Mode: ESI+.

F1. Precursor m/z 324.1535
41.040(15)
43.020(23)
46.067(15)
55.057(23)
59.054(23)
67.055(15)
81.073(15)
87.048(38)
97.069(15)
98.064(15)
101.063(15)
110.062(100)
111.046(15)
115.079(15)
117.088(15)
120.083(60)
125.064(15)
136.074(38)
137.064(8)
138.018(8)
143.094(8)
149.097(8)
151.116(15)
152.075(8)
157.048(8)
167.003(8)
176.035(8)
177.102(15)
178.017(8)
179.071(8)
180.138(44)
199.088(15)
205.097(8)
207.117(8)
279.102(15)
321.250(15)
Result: By mass alone: 120.083 C8H10N+, 67.055 C5H7+, 46.067 C2H8N+, 41.040 C3H5+. Candidate ion formulas, none certain: C15H22N3O5+ (score 0.28, explains 51%). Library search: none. Retention 1.8 min.

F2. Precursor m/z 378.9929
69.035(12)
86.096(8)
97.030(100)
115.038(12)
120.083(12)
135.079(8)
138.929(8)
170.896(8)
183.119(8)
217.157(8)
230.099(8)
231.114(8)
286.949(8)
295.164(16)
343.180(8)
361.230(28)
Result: By mass alone: 120.083 C8H10N+, 86.096 C5H12N+, 69.035 C4H5O+. No formula scored well. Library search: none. The spectrum may be mixed. Retention 1.8 min.

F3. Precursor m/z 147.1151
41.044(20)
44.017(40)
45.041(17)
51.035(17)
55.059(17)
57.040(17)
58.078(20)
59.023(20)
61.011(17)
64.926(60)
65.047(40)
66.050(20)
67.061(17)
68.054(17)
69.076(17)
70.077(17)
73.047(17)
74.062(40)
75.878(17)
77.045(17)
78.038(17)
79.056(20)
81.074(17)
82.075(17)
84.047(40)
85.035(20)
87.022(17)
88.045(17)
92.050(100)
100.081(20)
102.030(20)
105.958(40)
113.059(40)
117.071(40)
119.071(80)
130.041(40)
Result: No formula scored well. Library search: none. Retention 1.8 min.

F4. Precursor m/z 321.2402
43.060(6)
71.052(6)
79.054(6) "C6H7+"
81.075(6)
83.086(9) "C6H11+"
93.072(6) "C7H9+"
100.116(9)
107.090(6)
109.106(6)
110.063(6)
119.085(6) "C9H11+"
121.103(6) "C9H13+"
127.035(6)
128.109(6)
133.102(9) "C10H13+ (C10H20O3 lost)"
151.114(100) "C10H15O+ (C10H18O2 lost)"
163.115(9) "C11H15O+ (C9H18O2 lost)"
168.062(6)
177.130(6) "C12H17O+ (C8H16O2 lost)"
188.074(6)
189.017(6)
209.166(6)
227.181(6) "C17H23+ (C3H10O3 lost)"
261.216(9)
303.237(6) "C20H31O2+ (H2O lost)"
321.237(30)
Result: Ion formula probably C20H33O3+. Estimated probability 0.89. Retention 1.8 min.

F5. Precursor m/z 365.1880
67.057(8)
69.071(8) "C5H9+"
72.080(8) "C4H10N+"
81.068(8)
83.063(12)
84.047(12)
86.097(38) "C5H12N+"
90.053(12)
91.059(8)
95.051(8) "C6H7O+"
101.076(8)
120.082(73) "C8H10N+"
122.074(8)
127.033(12)
130.050(8) "C5H8NO3+"
136.062(21) "C4H10NO4+"
143.067(8)
144.069(8)
147.089(8)
150.093(12) "C9H12NO+"
154.088(8) "C8H12NO2+"
157.045(8)
163.113(8) "C11H15O+"
164.107(23) "C10H14NO+"
165.102(21) "C9H13N2O+"
168.067(17) "C8H10NO3+ (C7H19NO5 lost)"
172.099(8) "C8H14NO3+ (C7H15NO5 lost)"
173.131(49) "C8H17N2O2+ (C7H12O6 lost)"
180.101(12)
182.079(12)
203.139(8) "C9H19N2O3+ (C6H10O5 lost)"
216.127(26)
230.137(32)
231.116(12) "C13H15N2O2+ (C2H14O6 lost)"
281.146(100)
329.164(17)
Result: Ion formula probably C15H29N2O8+. The call may need more than this one scan. Estimated probability 0.51. Retention 1.8 min.

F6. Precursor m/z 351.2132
41.042(16)
55.057(8)
57.038(8)
73.073(16)
79.059(23)
81.074(23)
83.087(16) "C6H11+"
89.061(16)
93.074(16)
95.088(31)
97.077(16)
99.082(23) "C6H11O+"
101.062(16) "C5H9O2+"
105.072(23) "C8H9+"
109.063(16)
111.046(44) "C6H7O2+"
113.097(16) "C7H13O+"
117.074(16)
119.085(16) "C9H11+"
120.084(16)
125.061(100) "C7H9O2+"
131.088(16) "C10H11+"
133.103(16) "C10H13+"
135.120(16)
145.102(23) "C11H13+"
147.120(23) "C11H15+"
148.064(16)
153.055(23) "C8H9O3+ (C12H22O2 lost)"
171.124(16)
185.127(16)
187.109(16)
207.096(16)
241.192(16)
259.221(16)
316.157(16)
333.161(16)
Result: Ion formula probably C20H31O5+. This ion alone may not settle the call. Estimated probability 0.60. Retention 1.8 min.

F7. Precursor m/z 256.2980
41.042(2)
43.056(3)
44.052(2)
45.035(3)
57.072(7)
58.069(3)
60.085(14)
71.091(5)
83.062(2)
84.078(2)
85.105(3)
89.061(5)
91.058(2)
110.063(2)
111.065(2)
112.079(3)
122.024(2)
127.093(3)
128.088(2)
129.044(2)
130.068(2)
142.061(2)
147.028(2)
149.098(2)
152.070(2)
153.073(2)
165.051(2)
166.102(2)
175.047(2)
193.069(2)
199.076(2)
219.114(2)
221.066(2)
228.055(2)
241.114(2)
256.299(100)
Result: By mass alone: 45.035 C2H5O+. No formula scored well. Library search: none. Retention 1.8 min.

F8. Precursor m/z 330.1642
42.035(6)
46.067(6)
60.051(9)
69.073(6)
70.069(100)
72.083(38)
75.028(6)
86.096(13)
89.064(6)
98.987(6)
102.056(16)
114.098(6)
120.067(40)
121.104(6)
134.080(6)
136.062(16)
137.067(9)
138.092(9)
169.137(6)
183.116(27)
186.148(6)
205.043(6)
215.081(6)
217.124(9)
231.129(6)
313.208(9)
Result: By mass alone: 102.056 C4H8NO2+, 86.096 C5H12N+, 72.083 C4H10N+, 46.067 C2H8N+, 42.035 C2H4N+. No formula scored well. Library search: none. Retention 1.8 min.

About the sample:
Organism: Haliotis discus hannai
Acquired on: ABI Sciex 5600 TripleTOF
Method: positive ion mode, HILIC
Acclimation: 30 °C for 62 days
Treatment: 31 °C acute heat for 3 hours
Material: hepatopancreas
Sample metadata: heat exposure: group H exposure to 31°C for 3hours; chromatography: HILIC; Acquity UPLC BEH Amide (100 x 2.1mm, 1.7µm)
Data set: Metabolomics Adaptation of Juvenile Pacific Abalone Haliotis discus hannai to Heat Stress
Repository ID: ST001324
